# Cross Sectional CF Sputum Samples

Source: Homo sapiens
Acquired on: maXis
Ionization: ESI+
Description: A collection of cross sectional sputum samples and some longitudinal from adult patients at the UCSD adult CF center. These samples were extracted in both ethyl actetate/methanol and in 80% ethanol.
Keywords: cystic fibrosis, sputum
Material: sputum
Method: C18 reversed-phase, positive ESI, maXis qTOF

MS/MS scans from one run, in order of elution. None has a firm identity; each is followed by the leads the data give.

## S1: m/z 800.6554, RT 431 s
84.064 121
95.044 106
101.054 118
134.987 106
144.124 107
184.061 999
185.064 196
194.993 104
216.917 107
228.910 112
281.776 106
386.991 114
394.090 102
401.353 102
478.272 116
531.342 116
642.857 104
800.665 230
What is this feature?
Ion formula probably C46H91NO7P+. A better scan would help confirm this.

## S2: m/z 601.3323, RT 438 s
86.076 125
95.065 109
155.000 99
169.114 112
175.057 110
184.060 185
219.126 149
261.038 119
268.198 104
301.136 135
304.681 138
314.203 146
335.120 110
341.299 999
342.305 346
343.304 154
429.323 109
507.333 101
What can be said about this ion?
Tentatively the lipid LPI 18:0 (C27H53O12P, [M+H]+). A better scan would help confirm this. Estimated probability 0.55.
Peaks:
429.323 = C24H45O6+ (C3H9O6P lost)

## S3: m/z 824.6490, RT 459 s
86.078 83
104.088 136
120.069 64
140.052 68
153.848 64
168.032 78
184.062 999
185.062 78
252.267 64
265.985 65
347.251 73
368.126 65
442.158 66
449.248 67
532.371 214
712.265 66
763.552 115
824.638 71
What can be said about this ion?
Ion formula probably C48H91NO7P+. A better scan would help confirm this.

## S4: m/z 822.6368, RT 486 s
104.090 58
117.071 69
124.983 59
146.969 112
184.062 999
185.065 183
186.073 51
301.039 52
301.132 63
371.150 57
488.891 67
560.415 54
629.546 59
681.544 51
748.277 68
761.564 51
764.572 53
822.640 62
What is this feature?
Composition C48H89NO7P+; not identified further. A better scan would help confirm this. Much of the strong signal is not assigned to this ion.

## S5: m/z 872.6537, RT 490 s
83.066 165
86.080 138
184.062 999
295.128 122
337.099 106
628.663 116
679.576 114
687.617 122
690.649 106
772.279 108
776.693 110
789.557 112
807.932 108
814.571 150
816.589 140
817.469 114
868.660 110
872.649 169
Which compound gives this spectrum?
Ion formula probably C50H92NNaO7P+. This ion alone may not settle the call. Estimated probability 0.55.
Peaks:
184.062 = C8H10NO4+
776.693 = C50H91NNaO3+ (HO4P lost)
814.571 = C46H82NNaO7P+ (C4H10 lost)
816.589 = C46H84NNaO7P+ (C4H8 lost)
872.649 = precursor

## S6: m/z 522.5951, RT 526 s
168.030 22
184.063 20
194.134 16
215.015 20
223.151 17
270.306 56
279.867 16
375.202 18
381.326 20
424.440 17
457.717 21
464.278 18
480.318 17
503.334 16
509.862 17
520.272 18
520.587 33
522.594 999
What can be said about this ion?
Ion formula probably C36H76N+.

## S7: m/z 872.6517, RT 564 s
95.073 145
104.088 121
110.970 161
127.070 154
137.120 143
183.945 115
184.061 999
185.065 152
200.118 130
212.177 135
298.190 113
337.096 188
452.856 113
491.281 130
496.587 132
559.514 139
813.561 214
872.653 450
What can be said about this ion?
Ion formula probably C50H92NNaO7P+. This ion alone may not settle the call.

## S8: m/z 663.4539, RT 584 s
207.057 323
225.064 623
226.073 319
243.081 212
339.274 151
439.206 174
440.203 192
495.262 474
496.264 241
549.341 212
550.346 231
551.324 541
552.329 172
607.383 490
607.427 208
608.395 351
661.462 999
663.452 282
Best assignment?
Composition C42H64O4P+; not identified further. Much of the strong signal is not assigned to this ion.

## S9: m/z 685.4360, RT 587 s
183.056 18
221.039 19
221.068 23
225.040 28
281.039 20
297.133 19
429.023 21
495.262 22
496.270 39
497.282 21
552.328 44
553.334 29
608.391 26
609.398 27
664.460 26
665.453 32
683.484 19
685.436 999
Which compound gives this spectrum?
Ion formula probably C42H63NaO4P+. This ion alone may not settle the call.

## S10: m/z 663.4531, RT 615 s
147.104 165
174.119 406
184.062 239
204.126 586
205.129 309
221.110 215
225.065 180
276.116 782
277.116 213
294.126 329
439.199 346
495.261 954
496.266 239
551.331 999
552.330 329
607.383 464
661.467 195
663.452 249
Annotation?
Ion formula probably C42H64O4P+. A better scan would help confirm this.

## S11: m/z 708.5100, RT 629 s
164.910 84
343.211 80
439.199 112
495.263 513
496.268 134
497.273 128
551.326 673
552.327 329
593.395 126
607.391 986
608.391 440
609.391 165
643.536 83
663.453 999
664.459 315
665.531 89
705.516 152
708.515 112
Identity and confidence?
Neutral losses: C2H7N to 663.453. No formula scored well. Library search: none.

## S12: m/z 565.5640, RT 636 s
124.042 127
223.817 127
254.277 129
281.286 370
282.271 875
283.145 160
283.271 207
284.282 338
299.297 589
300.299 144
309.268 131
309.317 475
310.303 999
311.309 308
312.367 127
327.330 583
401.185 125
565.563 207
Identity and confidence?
Ion formula probably C36H73N2O2+. A better scan would help confirm this. Much of the strong signal is not assigned to this ion.

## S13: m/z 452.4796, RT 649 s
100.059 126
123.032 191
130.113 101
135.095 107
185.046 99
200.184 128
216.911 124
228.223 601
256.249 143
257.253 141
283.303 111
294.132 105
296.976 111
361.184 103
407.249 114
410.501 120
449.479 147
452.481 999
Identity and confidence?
Ion formula probably C30H62NO+. A better scan would help confirm this. Much of the strong signal is not assigned to this ion.

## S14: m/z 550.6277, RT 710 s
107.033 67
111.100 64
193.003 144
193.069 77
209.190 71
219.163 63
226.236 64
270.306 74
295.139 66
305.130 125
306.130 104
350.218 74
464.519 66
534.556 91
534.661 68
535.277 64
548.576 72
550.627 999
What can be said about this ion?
Ion formula probably C38H80N+.

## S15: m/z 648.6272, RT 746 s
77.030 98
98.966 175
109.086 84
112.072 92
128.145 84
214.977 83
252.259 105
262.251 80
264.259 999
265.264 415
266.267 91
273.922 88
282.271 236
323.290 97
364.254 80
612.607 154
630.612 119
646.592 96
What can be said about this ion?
Ion formula probably C42H82NO3+. Much of the strong signal is not assigned to this ion.

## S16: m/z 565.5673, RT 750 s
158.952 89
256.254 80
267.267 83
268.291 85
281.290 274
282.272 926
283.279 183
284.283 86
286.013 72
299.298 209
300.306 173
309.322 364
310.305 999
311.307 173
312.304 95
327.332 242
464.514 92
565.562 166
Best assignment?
Ion formula probably C36H73N2O2+. Much of the strong signal is not assigned to this ion.

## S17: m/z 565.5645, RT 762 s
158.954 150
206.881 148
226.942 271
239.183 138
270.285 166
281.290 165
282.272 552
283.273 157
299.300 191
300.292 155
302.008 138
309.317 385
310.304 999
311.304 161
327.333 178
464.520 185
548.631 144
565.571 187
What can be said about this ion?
Ion formula probably C36H73N2O2+. Much of the strong signal is not assigned to this ion.

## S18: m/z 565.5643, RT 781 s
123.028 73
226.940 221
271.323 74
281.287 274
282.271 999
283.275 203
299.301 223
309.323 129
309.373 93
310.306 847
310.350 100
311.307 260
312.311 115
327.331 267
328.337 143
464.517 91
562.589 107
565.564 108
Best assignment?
Ion formula probably C36H73N2O2+. Much of the strong signal is not assigned to this ion.

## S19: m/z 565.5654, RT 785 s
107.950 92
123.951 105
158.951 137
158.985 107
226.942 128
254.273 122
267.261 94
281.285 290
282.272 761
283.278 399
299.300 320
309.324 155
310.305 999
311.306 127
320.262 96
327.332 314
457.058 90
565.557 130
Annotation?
Ion formula probably C36H73N2O2+. Much of the strong signal is not assigned to this ion.

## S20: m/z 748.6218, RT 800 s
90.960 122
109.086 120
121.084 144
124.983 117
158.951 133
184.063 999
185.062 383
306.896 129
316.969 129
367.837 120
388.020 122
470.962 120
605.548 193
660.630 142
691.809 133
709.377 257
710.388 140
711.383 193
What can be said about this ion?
Ion formula probably C42H87NO7P+. A better scan would help confirm this. Much of the strong signal is not assigned to this ion.
